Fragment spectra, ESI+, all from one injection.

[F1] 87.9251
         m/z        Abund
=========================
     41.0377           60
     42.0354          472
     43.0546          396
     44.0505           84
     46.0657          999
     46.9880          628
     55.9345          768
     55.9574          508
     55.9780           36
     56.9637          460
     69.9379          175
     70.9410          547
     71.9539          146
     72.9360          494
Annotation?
Likely inorganic or metal-containing ion. A better scan would help confirm this.

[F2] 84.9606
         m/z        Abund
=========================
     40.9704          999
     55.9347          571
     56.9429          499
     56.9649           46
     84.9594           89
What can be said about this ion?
Likely inorganic or metal-containing ion.

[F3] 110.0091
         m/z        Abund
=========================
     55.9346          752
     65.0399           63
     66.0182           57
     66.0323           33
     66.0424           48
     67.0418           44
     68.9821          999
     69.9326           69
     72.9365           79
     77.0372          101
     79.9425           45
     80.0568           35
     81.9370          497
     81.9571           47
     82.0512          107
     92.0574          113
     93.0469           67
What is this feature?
Likely inorganic or metal-containing ion.

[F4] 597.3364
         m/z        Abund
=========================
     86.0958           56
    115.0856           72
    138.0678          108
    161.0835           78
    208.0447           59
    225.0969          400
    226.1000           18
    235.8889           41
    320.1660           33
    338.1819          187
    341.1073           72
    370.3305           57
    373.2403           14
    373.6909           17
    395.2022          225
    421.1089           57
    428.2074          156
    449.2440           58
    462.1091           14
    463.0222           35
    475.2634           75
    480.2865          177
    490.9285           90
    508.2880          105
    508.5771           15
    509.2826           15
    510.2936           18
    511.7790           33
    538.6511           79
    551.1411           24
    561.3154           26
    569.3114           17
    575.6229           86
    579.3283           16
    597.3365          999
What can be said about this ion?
Tentative composition C26H45N8O8+. This ion alone may not settle the call.
Annotated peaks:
  597.3365: precursor
  579.3283: C26H43N8O7+
  561.3154: C26H41N8O6+
  508.2880: C23H38N7O6+
  341.1073: C13H17N4O7+
  115.0856: C5H11N2O+
  86.0958: C5H12N+

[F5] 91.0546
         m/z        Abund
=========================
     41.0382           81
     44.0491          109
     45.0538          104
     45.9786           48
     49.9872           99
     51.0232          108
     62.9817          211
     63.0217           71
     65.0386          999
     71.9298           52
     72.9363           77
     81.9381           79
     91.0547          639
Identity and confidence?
Tentative composition C7H7+. This spectrum alone may not be enough to confirm it.
Annotated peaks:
  91.0547: precursor
  65.0386: C5H5+
  63.0217: C5H3+
  51.0232: C4H3+
  41.0382: C3H5+

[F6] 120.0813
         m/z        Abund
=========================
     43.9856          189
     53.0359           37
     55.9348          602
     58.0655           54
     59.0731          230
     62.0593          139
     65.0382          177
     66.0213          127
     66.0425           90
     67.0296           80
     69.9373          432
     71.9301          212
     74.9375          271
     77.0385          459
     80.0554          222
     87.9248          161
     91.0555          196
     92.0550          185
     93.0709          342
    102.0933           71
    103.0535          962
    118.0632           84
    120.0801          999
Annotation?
The ion is C8H10N+.

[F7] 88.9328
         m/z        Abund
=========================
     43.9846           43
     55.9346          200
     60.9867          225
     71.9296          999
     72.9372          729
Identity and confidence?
Likely inorganic or metal-containing ion.

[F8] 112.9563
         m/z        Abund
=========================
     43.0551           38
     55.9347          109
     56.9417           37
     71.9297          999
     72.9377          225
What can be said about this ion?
Likely inorganic or metal-containing ion.

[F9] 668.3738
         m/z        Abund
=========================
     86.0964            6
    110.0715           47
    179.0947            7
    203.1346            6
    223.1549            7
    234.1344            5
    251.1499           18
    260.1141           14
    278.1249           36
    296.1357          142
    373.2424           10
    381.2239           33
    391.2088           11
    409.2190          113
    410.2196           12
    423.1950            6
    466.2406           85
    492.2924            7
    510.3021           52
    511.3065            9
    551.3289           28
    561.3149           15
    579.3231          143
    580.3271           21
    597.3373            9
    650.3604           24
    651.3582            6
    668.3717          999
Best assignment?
C29H50N9O9+; most likely C29H49N9O9 as [M+H]+. No structure assigned.
Annotated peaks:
  668.3717: precursor
  650.3604: C29H48N9O8+
  597.3373: C26H45N8O8+
  579.3231: C26H43N8O7+
  561.3149: C26H41N8O6+
  551.3289: C25H43N8O6+
  110.0715: C5H8N3+
  86.0964: C5H12N+

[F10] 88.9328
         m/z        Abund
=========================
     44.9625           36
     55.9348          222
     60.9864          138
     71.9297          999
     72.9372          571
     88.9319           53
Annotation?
Likely inorganic or metal-containing ion.

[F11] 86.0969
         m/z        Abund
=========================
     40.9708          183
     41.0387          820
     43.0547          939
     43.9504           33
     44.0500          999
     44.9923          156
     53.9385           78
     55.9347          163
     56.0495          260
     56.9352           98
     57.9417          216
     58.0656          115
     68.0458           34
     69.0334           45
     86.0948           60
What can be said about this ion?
C5H12N+; most likely C5H11N as [M+H]+. No structure assigned.
Possible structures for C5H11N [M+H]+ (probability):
  1-propylaziridine, CCCN1CC1 (0.05)
  3-methylbutan-1-imine, CC(C)CC=N (0.05)
  pentan-2-imine, CCCC(C)=N (0.04)
  not listed (0.86)
Annotated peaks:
  86.0948: precursor
  58.0656: C3H8N+
  56.0495: C3H6N+
  44.0500: C2H6N+
  43.0547: C3H7+
  41.0387: C3H5+

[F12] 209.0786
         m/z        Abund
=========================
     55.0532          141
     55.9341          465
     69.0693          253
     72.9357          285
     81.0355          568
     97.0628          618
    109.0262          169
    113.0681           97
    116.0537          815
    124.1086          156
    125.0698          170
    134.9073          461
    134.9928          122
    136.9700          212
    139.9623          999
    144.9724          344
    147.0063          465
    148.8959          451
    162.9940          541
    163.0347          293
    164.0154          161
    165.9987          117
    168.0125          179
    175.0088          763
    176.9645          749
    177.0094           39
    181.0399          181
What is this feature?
Precursor loses C2H6O to 163.0347. Fragments with one fitting formula: 69.0693 C5H9+, 55.0532 C4H7+. No formula scored well. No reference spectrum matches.

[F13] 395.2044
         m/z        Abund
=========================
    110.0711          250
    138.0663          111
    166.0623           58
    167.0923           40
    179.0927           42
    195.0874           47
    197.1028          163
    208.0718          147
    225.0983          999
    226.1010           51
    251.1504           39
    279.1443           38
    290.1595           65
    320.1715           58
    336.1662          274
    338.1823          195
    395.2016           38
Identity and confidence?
C17H27N6O5+; most likely C17H26N6O5 as [M+H]+. No structure assigned.
Annotated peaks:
  395.2016: precursor
  338.1823: C15H24N5O4+
  336.1662: C15H22N5O4+
  320.1715: C15H22N5O3+
  290.1595: C14H20N5O2+
  225.0983: C9H13N4O3+
  208.0718: C9H10N3O3+
  197.1028: C8H13N4O2+
  195.0874: C8H11N4O2+
  138.0663: C6H8N3O+
  110.0711: C5H8N3+

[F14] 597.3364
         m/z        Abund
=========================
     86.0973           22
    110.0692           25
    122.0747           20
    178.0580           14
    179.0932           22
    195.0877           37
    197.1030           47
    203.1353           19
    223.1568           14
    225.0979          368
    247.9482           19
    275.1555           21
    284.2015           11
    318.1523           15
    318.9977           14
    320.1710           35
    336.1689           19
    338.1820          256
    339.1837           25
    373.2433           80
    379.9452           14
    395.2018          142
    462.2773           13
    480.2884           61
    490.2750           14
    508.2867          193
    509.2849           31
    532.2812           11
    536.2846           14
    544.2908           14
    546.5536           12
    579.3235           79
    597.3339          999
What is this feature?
C26H45N8O8+; most likely C26H44N8O8 as [M+H]+. No structure assigned.
Annotated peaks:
  597.3339: precursor
  579.3235: C26H43N8O7+
  509.2849: C22H37N8O6+
  508.2867: C23H38N7O6+
  336.1689: C15H22N5O4+
  179.0932: C8H11N4O+
  86.0973: C5H12N+

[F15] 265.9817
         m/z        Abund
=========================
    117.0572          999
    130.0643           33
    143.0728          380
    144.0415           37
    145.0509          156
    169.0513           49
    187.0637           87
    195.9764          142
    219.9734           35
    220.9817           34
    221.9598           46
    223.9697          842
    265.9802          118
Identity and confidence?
C11H9BrNO2+; most likely C11H8BrNO2 as [M+H]+. No structure assigned.
Annotated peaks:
  265.9802: precursor
  223.9697: C9H7BrNO+
  195.9764: C8H7BrN+

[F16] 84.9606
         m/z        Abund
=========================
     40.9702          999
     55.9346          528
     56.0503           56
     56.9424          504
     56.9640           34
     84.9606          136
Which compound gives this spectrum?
Likely inorganic or metal-containing ion.

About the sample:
Sample origin: Homo sapiens
Acquired on: 6545 Q-TOF LC/MS
Dose: 25 uL injection
Title: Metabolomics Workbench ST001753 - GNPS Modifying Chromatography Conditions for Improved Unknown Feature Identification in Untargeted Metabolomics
